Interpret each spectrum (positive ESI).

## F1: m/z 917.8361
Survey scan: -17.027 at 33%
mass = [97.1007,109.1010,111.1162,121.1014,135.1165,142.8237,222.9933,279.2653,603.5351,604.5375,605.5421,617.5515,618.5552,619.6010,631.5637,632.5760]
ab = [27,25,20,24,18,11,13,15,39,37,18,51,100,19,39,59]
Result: Ion formula probably C58H110NO6+. It comes off at 1306 s. Collision energy 30.

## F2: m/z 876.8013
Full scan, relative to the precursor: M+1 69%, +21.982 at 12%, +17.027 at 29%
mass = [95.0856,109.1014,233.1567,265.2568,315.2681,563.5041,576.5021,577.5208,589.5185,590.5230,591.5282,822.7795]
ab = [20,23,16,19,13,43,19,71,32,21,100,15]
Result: Composition C55H106NO6+; not identified further. It comes off at 1306 s. Collision energy 30.

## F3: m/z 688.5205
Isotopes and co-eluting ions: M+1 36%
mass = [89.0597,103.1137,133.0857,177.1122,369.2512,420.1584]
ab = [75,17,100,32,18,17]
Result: [M+NH4]+ of C34H70O12; a weak lead is CCCCCCCCCCCCOCCOCCOCCOCCOCCOCCOCCOCCOCCOCCOCCO or something close to it. (p = 0.67). It comes off at 1306 s. Collision energy 30.
Fragment ions: 369.2512: C20H35NO5+•; 177.1122: C8H17O4+; 133.0857: C6H13O3+; 89.0597: C4H9O2+
Structure candidates for C34H70O12 [M+NH4]+, most likely first: 0.67 CCCCCCCCCCCCOCCOCCOCCOCCOCCOCCOCCOCCOCCOCCOCCO; 0.33 other

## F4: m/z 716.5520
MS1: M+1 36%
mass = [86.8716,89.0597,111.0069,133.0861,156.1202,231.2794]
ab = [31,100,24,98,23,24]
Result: Ion formula probably C36H78NO12+. (p = 0.65). It comes off at 1306 s. Collision energy 30.
Fragment ions: 133.0861: C6H13O3+; 111.0069: C5H3O3+; 89.0597: C4H9O2+

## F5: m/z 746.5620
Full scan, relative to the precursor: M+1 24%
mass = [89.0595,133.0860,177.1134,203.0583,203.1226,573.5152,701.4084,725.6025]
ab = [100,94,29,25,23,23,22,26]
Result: Ion formula probably C37H80NO13+. This scan alone may not settle the call. (p = 0.85). It comes off at 1307 s. Collision energy 30.
Fragment ions: 133.0860: C6H13O3+; 89.0595: C4H9O2+
Structure candidates for C37H76O13 [M+NH4]+, most likely first: 0.25 CCCCCCCCCCCCCOCCOCCOCCOCCOCCOCCOCCOCCOCCOCCOCCOCCO; 0.75 other

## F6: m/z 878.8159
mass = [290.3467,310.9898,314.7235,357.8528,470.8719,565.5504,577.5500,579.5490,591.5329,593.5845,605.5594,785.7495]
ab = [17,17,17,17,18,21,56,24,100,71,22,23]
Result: Ion formula probably C55H108NO6+. The spectrum may be mixed. It comes off at 1307 s. Collision energy 30.

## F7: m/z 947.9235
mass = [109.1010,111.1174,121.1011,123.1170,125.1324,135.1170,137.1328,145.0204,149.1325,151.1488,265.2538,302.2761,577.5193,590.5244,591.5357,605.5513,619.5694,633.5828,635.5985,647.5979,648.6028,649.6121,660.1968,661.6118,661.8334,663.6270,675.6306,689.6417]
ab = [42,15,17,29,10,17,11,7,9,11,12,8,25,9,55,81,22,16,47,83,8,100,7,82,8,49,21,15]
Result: Low-mass fragments fit 149.1325 C11H17+, 135.1170 C10H15+, 125.1324 C9H17+, 123.1170 C9H15+, 121.1011 C9H13+, 109.1010 C8H13+. The spectrum may be mixed. It comes off at 1307 s. Collision energy 30.

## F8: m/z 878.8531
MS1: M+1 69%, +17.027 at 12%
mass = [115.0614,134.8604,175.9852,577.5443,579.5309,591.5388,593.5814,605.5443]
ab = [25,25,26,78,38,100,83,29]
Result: Ion formula probably C56H112NO5+. It comes off at 1307 s. Collision energy 30.

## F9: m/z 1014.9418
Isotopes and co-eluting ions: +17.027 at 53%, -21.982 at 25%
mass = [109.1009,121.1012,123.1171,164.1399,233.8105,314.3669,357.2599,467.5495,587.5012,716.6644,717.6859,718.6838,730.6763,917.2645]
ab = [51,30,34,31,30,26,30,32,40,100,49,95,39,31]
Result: Ion formula probably C65H124NO6+. It comes off at 1307 s. Collision energy 30.
Fragment ions: 716.6644: C47H88O4+•; 587.5012: C38H67O4+; 123.1171: C9H15+; 121.1012: C9H13+; 109.1009: C8H13+

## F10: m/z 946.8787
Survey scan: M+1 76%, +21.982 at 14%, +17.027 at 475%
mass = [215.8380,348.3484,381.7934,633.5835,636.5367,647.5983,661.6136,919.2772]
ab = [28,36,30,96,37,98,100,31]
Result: Composition C60H116NO6+; not identified further. It comes off at 1307 s. Collision energy 30.

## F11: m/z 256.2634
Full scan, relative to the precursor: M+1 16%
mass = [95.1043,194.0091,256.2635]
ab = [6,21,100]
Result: Ion formula probably C16H34NO+. This scan alone may not settle the call. It comes off at 1307 s. Collision energy 30.

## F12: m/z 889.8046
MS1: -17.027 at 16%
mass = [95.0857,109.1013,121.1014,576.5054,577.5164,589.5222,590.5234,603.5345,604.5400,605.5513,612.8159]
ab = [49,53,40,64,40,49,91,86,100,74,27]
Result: Ion formula probably C56H106NO6+. It comes off at 1308 s. Collision energy 30.

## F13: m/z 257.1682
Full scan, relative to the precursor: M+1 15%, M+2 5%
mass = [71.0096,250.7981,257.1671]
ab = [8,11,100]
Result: Composition C13H25N2OS+; not identified further. This scan alone may not settle the call. It comes off at 1308 s. Collision energy 30.

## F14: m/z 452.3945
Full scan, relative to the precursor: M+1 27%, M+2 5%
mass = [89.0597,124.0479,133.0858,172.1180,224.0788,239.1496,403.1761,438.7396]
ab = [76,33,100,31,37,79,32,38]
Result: Ion formula probably C24H54NO6+. This scan alone may not settle the call. It comes off at 1308 s. Collision energy 30.

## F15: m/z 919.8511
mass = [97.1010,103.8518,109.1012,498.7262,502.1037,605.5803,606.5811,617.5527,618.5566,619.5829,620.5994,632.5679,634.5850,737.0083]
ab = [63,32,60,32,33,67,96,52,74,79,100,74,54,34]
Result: Ion formula probably C58H112NO6+. The selected precursor is its M+1 isotope peak. The spectrum may be mixed. It comes off at 1308 s. Collision energy 30.

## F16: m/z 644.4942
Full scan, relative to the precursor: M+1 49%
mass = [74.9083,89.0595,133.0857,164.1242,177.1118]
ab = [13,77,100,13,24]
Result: [M+NH4]+ of C32H66O11; a weak lead is CCCCCCCCCCCCOCCOCCOCCOCCOCCOCCOCCOCCOCCOCCO or something close to it. (p = 0.52). It comes off at 1308 s. Collision energy 30.
Fragment ions: 177.1118: C8H17O4+; 133.0857: C6H13O3+; 89.0595: C4H9O2+
Structure candidates for C32H66O11 [M+NH4]+, most likely first: 0.52 CCCCCCCCCCCCOCCOCCOCCOCCOCCOCCOCCOCCOCCOCCO; 0.09 CCCCCCCOCCOCCOCCOCCOCCOCCOCCOCCOCCOCCOCCCCC; 0.03 CCCCCCOCCOCCOCCOCCOCCOCCOCCOCCOCCOCCOCCCCCC; 0.36 other

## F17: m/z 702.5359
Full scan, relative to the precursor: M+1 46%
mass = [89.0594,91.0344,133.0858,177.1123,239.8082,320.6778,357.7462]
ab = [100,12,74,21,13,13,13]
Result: Ion C35H76NO12+, likely [M+NH4]+ of C35H72O12; structure open. (p = 0.82). It comes off at 1308 s. Collision energy 30.
Fragment ions: 177.1123: C8H17O4+; 133.0858: C6H13O3+; 89.0594: C4H9O2+
Structure candidates for C35H72O12 [M+NH4]+, most likely first: 0.46 CCCCCCCCCCCCCOCCOCCOCCOCCOCCOCCOCCOCCOCCOCCOCCO; 0.04 CC(C)CCCCCCCCCCOCCOCCOCCOCCOCCOCCOCCOCCOCCOCCOCCO; 0.50 other

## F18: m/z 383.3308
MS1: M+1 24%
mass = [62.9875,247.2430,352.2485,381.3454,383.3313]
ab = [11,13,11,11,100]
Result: Ion formula probably C27H43O+. This scan alone may not settle the call. It comes off at 1308 s. Collision energy 30.

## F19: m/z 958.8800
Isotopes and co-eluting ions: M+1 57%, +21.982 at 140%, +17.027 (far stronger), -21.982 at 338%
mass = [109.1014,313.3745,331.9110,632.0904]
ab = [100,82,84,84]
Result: Ion formula probably C61H116NO6+. It comes off at 1308 s. Collision energy 30.

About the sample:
Instrument: Thermo Orbitrap ID-X Tribrid
Study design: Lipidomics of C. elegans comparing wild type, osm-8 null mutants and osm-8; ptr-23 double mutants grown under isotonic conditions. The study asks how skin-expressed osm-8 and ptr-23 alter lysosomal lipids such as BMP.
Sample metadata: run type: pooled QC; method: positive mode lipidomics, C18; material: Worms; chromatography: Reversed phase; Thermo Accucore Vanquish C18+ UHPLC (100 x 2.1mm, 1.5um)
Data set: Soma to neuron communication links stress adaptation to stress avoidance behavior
